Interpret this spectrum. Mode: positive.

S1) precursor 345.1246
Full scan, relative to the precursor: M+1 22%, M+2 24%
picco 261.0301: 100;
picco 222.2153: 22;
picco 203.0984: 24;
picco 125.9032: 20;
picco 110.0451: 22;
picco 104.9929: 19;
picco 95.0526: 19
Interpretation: Formula candidates: C18H18FN2O4+ 0.32. Retention 6 s.

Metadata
Organism: Homo sapiens
MS platform: Thermo Scientific Q Exactive Orbitrap
Run details: treatment: intracerebroventricular transplantation of allogeneic neural stem cells; clinical group: secondary progressive multiple sclerosis; method: lipidomics positive mode; time: 12 months after transplantation; material: cerebrospinal fluid; time group: FU12
Title: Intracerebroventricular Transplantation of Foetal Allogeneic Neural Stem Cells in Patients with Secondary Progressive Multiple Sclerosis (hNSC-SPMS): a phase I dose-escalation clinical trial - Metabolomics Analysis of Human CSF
